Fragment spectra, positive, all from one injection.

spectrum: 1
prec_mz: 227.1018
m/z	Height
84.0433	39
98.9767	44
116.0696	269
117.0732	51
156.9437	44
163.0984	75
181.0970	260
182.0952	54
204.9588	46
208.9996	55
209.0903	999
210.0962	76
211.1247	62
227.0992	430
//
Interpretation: [M+H]+ of C10H14N2O4; a weak lead is Cyclo(Pro-Glu), O=C(O)CCC1NC(=O)C2CCCN2C1=O or something close to it. Class: Carboxylic acids and derivatives. Elutes at 1.6 min.
Peak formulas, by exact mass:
- m/z 116.0696 C5H10NO2+
- m/z 181.0970 C9H13N2O2+ (CH2O2 lost)
- m/z 209.0903 C10H13N2O3+ (H2O lost)
- m/z 227.0992 precursor
Chance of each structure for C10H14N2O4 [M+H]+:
- Cyclo(Pro-Glu), O=C(O)CCC1NC(=O)C2CCCN2C1=O (0.59)
- PyroGlu-Pro, O=C1CCC(C(=O)N2CCCC2C(=O)O)N1 (0.03)
- none of these (0.38)

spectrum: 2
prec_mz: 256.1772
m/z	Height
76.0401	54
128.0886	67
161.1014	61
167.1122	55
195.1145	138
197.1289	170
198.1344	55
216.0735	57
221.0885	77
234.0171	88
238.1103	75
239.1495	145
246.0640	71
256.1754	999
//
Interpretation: Tentative composition C10H26NO6+. This scan alone may not settle the call. Elutes at 1.6 min.

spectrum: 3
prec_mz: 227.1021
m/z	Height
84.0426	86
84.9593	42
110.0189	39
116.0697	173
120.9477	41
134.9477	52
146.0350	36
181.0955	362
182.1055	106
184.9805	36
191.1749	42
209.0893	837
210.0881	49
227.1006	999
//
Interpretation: C10H15N2O4+; most likely C10H14N2O4 as [M+H]+. No structure assigned. Class: Carboxylic acids and derivatives. Elutes at 1.6 min.
Peak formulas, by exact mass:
- m/z 84.0426 C4H6NO+
- m/z 116.0697 C5H10NO2+
- m/z 181.0955 C9H13N2O2+ (CH2O2 lost)
- m/z 209.0893 C10H13N2O3+ (H2O lost)
- m/z 227.1006 precursor
Chance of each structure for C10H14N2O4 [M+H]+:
- PyroGlu-Pro, O=C1CCC(C(=O)N2CCCC2C(=O)O)N1 (0.49)
- CC1=NC(C(=O)N2CCCC2C(=O)O)CO1 (0.05)
- Cyclo(Pro-Glu), O=C(O)CCC1NC(=O)C2CCCN2C1=O (0.03)
- none of these (0.43)

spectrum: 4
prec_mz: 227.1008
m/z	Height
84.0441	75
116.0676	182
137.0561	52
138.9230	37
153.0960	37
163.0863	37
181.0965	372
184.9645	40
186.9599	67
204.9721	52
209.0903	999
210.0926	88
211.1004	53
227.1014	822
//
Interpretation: [M+H]+ of C10H14N2O4; a weak lead is Cyclo(Pro-Glu), O=C(O)CCC1NC(=O)C2CCCN2C1=O or something close to it. Class: Carboxylic acids and derivatives. Elutes at 1.6 min.
Peak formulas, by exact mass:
- m/z 84.0441 C4H6NO+
- m/z 137.0561 C3H9N2O4+ (C7H6 lost)
- m/z 181.0965 C9H13N2O2+ (CH2O2 lost)
- m/z 209.0903 C10H13N2O3+ (H2O lost)
- m/z 227.1014 precursor
Chance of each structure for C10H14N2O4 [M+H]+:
- Cyclo(Pro-Glu), O=C(O)CCC1NC(=O)C2CCCN2C1=O (0.61)
- PyroGlu-Pro, O=C1CCC(C(=O)N2CCCC2C(=O)O)N1 (0.03)
- none of these (0.36)

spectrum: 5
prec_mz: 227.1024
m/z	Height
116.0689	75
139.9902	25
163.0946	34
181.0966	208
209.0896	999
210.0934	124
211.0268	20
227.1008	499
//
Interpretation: [M+H]+ of C10H14N2O4; a weak lead is Cyclo(Pro-Glu), O=C(O)CCC1NC(=O)C2CCCN2C1=O or something close to it. Class: Carboxylic acids and derivatives. Elutes at 1.7 min.
Peak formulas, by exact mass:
- m/z 116.0689 C5H10NO2+
- m/z 181.0966 C9H13N2O2+ (CH2O2 lost)
- m/z 209.0896 C10H13N2O3+ (H2O lost)
- m/z 227.1008 precursor
Chance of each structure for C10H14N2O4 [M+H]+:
- Cyclo(Pro-Glu), O=C(O)CCC1NC(=O)C2CCCN2C1=O (0.62)
- PyroGlu-Pro, O=C1CCC(C(=O)N2CCCC2C(=O)O)N1 (0.03)
- none of these (0.35)

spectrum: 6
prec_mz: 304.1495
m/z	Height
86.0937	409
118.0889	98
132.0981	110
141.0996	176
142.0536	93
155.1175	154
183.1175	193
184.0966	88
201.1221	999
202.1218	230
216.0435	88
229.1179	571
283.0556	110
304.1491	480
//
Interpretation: Tentative composition C12H22N3O6+. Elutes at 1.8 min.
Peak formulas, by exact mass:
- m/z 141.0996 C7H13N2O+
- m/z 155.1175 C8H15N2O+
- m/z 184.0966 C9H14NO3+
- m/z 201.1221 C9H17N2O3+
- m/z 229.1179 C10H17N2O4+ (C2H5NO2 lost)
- m/z 304.1491 precursor
Chance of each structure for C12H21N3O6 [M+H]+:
- Asp-Leu-Gly, CC(C)CC(NC(=O)C(N)CC(=O)O)C(=O)NCC(=O)O (0.10)
- Asp-Ile-Gly, CCC(C)C(NC(=O)C(N)CC(=O)O)C(=O)NCC(=O)O (0.05)
- none of these (0.85)

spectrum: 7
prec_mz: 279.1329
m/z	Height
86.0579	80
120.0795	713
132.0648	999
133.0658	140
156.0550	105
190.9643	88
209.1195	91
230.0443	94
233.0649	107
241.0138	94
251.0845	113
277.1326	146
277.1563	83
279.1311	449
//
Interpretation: [M+H]+ of C14H18N2O4; probably NC(Cc1ccccc1)C(=O)N1CC(O)CC1C(=O)O or a near isomer. Elutes at 1.8 min.
Peak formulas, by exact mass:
- m/z 86.0579 C4H8NO+
- m/z 120.0795 C8H10N+
- m/z 132.0648 C5H10NO3+
- m/z 279.1311 precursor
Chance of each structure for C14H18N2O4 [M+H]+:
- NC(Cc1ccccc1)C(=O)N1CC(O)CC1C(=O)O (0.71)
- none of these (0.29)

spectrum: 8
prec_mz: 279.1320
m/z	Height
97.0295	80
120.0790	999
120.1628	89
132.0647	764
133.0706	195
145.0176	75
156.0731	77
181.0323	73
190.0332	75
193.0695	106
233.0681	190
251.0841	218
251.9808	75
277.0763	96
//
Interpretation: By mass alone: 97.0295 C5H5O2+. Candidate ion formulas, none certain: C14H19N2O4+, score 0.11. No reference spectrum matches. Elutes at 1.9 min.

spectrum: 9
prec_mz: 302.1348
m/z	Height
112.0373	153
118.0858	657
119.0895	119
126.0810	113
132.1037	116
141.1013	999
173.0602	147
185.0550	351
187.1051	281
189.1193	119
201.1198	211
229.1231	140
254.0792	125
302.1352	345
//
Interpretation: By mass alone: 118.0858 C5H12NO2+. Candidate ion formulas, none certain: C12H20N3O6+, score 0.15. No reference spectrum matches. Elutes at 1.9 min.

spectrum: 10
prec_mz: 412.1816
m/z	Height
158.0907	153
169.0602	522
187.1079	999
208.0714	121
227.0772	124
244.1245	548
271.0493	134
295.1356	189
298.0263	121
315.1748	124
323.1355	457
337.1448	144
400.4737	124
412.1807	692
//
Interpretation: Precursor loses C2H5NO2 to 337.1448. No confident formula. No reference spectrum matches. Elutes at 1.9 min.

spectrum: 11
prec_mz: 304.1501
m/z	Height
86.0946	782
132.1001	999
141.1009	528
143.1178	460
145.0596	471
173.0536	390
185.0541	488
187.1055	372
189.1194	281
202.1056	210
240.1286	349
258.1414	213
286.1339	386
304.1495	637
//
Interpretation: C12H22N3O6+; most likely C12H21N3O6 as [M+H]+. No structure assigned. Elutes at 1.9 min.
Peak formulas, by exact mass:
- m/z 86.0946 C5H12N+
- m/z 132.1001 C6H14NO2+
- m/z 141.1009 C7H13N2O+
- m/z 143.1178 C7H15N2O+
- m/z 145.0596 C5H9N2O3+
- m/z 173.0536 C6H9N2O4+
- m/z 185.0541 C7H9N2O4+
- m/z 187.1055 C8H15N2O3+
- m/z 202.1056 C9H16NO4+
- m/z 258.1414 C11H20N3O4+ (CH2O2 lost)
- m/z 304.1495 precursor
Chance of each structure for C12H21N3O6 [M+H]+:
- Asp-Gly-Ile, CCC(C)C(NC(=O)CNC(=O)C(N)CC(=O)O)C(=O)O (0.19)
- Gly-Asp-Ile, CCC(C)C(NC(=O)C(CC(=O)O)NC(=O)CN)C(=O)O (0.14)
- Asp-Gly-Leu, CC(C)CC(NC(=O)CNC(=O)C(N)CC(=O)O)C(=O)O (0.11)
- Gly-Asp-Leu, CC(C)CC(NC(=O)C(CC(=O)O)NC(=O)CN)C(=O)O (0.07)
- none of these (0.49)

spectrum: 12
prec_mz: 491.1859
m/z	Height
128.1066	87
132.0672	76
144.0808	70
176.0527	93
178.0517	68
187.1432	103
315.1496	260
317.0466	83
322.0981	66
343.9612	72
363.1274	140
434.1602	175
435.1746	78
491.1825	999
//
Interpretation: Precursor loses C6H8O6 to 315.1496. Candidate ion formulas, none certain: C20H31N2O12+, score 0.11. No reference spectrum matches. Elutes at 1.9 min.

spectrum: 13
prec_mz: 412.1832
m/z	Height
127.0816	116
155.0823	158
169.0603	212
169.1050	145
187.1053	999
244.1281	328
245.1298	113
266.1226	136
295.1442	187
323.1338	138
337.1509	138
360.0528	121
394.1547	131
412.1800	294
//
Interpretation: Precursor loses C2H5NO2 to 337.1509, C6H10O4 to 266.1226. No confident formula. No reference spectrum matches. Elutes at 2.0 min.

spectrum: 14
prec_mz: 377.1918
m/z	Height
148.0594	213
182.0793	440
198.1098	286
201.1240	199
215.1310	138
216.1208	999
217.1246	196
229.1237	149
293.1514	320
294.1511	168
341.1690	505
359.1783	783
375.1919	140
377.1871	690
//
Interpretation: Tentative composition C16H29N2O8+. This spectrum alone may not be enough to confirm it. Elutes at 2.0 min.
Peak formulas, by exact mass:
- m/z 148.0594 C5H10NO4+
- m/z 182.0793 C9H12NO3+
- m/z 198.1098 C10H16NO3+
- m/z 216.1208 C10H18NO4+
- m/z 294.1511 C12H24NO7+ (C4H5NO lost)
- m/z 341.1690 C16H25N2O6+ (2 H2O lost)
- m/z 359.1783 C16H27N2O7+ (H2O lost)
- m/z 377.1871 precursor

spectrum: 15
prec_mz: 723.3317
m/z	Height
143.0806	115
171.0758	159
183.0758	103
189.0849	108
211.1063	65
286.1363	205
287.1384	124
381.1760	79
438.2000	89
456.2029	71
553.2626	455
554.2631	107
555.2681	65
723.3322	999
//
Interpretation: Tentative composition C31H47N8O12+. Elutes at 2.0 min.
Peak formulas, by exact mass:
- m/z 143.0806 C6H11N2O2+
- m/z 171.0758 C7H11N2O3+
- m/z 183.0758 C8H11N2O3+
- m/z 211.1063 C10H15N2O3+
- m/z 723.3322 precursor
Chance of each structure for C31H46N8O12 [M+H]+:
- O=C(O)CNC(=O)C1CC(O)CN1C(=O)C1CCCN1C(=O)CNC(=O)C1CC(O)CN1C(=O)C1CCCN1C(=O)CNC(=O)C1CC(O)CN1 (in silico) (0.11)
- none of these (0.89)

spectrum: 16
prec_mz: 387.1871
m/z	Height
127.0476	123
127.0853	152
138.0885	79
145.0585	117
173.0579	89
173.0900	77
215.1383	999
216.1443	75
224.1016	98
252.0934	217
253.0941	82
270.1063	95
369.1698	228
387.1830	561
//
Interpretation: Candidate ion formulas, none certain: C16H27N4O7+, score 0.12. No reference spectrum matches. Elutes at 2.0 min.

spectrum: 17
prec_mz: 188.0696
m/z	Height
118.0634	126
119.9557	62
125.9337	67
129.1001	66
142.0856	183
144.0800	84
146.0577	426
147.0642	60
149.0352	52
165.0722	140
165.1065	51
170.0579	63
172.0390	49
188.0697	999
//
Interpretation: Ion formula C11H10NO2+; adduct and structure open. Elutes at 2.0 min.

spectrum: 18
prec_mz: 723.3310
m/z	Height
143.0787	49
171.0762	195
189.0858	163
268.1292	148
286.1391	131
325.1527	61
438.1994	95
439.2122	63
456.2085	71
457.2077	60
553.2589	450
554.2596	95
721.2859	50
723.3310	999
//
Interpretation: Tentative composition C31H47N8O12+. Elutes at 2.0 min.
Peak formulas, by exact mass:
- m/z 171.0762 C7H11N2O3+
- m/z 723.3310 precursor
Chance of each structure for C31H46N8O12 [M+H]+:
- O=C(O)CNC(=O)C1CC(O)CN1C(=O)C1CCCN1C(=O)CNC(=O)C1CC(O)CN1C(=O)C1CCCN1C(=O)CNC(=O)C1CC(O)CN1 (in silico) (0.11)
- none of these (0.89)

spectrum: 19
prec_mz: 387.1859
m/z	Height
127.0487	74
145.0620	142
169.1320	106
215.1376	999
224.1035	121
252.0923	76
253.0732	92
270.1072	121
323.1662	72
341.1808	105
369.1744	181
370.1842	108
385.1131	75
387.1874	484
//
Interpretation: Precursor loses H2O to 369.1744, CH2O2 to 341.1808. Candidate ion formulas, none certain: C16H27N4O7+, score 0.35. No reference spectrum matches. Elutes at 2.0 min.

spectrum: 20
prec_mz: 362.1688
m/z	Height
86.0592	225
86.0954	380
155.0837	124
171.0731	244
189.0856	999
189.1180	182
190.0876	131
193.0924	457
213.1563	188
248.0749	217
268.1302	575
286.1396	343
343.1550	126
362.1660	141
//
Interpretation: By mass alone: 86.0954 C5H12N+, 86.0592 C4H8NO+. No confident formula. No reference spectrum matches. Elutes at 2.0 min.

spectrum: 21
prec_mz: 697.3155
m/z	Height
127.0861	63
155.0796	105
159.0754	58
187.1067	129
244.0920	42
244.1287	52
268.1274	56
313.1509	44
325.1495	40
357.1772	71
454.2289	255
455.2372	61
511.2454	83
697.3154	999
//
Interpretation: C29H45N8O12+; most likely C29H44N8O12 as [M+H]+. No structure assigned. Elutes at 2.1 min.
Peak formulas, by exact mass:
- m/z 127.0861 C6H11N2O+
- m/z 155.0796 C7H11N2O2+
- m/z 159.0754 C6H11N2O3+
- m/z 187.1067 C8H15N2O3+
- m/z 697.3154 precursor

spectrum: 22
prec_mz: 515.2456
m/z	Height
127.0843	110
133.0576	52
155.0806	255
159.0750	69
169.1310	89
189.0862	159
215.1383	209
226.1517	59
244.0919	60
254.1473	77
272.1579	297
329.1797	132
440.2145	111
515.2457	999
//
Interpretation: Precursor loses C2H5NO2 to 440.2145. No confident formula. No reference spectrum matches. Elutes at 2.1 min.

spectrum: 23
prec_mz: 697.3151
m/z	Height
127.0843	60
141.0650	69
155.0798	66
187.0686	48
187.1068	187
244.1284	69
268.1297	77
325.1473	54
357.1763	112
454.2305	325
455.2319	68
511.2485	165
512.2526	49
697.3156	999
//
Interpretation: C29H45N8O12+; most likely C29H44N8O12 as [M+H]+. No structure assigned. Elutes at 2.1 min.
Peak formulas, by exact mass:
- m/z 141.0650 C6H9N2O2+
- m/z 155.0798 C7H11N2O2+
- m/z 187.1068 C8H15N2O3+
- m/z 697.3156 precursor

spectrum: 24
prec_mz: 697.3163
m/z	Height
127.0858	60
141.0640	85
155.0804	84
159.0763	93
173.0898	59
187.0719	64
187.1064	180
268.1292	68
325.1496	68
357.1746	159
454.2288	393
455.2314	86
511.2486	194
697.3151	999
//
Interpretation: C29H45N8O12+; most likely C29H44N8O12 as [M+H]+. No structure assigned. Elutes at 2.2 min.
Peak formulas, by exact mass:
- m/z 127.0858 C6H11N2O+
- m/z 155.0804 C7H11N2O2+
- m/z 159.0763 C6H11N2O3+
- m/z 187.1064 C8H15N2O3+
- m/z 697.3151 precursor

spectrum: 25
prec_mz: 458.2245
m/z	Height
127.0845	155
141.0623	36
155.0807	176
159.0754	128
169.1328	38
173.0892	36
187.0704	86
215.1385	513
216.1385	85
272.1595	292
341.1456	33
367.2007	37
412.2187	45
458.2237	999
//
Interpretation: Tentative composition C19H32N5O8+. Class: Polypeptides. Elutes at 2.2 min.
Peak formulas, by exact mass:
- m/z 155.0807 C7H11N2O2+
- m/z 159.0754 C6H11N2O3+
- m/z 169.1328 C9H17N2O+
- m/z 187.0704 C7H11N2O4+
- m/z 215.1385 C10H19N2O3+
- m/z 216.1385 C14H18NO+
- m/z 412.2187 C18H30N5O6+ (CH2O2 lost)
- m/z 458.2237 precursor

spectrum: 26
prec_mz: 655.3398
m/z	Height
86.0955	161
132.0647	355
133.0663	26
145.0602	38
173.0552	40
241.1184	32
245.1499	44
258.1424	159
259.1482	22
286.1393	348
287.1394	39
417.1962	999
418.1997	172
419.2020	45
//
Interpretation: By mass alone: 86.0955 C5H12N+. No confident formula. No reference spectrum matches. Elutes at 2.2 min.

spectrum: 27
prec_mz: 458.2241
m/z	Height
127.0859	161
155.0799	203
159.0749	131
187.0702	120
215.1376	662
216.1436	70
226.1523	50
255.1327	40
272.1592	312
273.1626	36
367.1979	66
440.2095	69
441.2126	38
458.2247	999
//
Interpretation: Tentative composition C19H32N5O8+. Class: Polypeptides. Elutes at 2.2 min.
Peak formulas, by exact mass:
- m/z 127.0859 C6H11N2O+
- m/z 155.0799 C7H11N2O2+
- m/z 159.0749 C6H11N2O3+
- m/z 187.0702 C7H11N2O4+
- m/z 215.1376 C10H19N2O3+
- m/z 226.1523 C11H20N3O2+
- m/z 255.1327 C12H19N2O4+
- m/z 272.1592 C12H22N3O4+
- m/z 367.1979 C17H27N4O5+ (C2H5NO3 lost)
- m/z 440.2095 C19H30N5O7+ (H2O lost)
- m/z 458.2247 precursor

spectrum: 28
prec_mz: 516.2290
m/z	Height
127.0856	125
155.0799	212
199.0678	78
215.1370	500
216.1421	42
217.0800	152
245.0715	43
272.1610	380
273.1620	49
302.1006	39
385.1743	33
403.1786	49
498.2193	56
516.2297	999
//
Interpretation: Precursor loses H2O to 498.2193. No confident formula. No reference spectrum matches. Elutes at 2.2 min.

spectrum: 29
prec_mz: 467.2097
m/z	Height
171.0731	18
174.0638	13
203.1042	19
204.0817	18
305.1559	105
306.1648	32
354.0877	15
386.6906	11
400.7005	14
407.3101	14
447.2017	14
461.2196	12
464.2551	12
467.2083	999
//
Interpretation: C18H36NaO12+; most likely C18H36O12 as [M+Na]+. No structure assigned. This scan alone may not settle the call. Elutes at 2.3 min.
Peak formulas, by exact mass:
- m/z 305.1559 C12H26NaO7+
- m/z 467.2083 precursor
Chance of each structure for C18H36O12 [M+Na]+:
- OCCOCCOCCOCCOCCOCCOC1OC(CO)C(O)C(O)C1O (in silico) (0.11)
- none of these (0.89)

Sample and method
Sample origin: Homo sapiens
Instrument: maXis impact HD
Extract: 90% ethanol-water
Material: stool (fecal swab)
Method: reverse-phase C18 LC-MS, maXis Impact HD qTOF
Dataset: American Gut Phase 1 - Metabolomics
Accession: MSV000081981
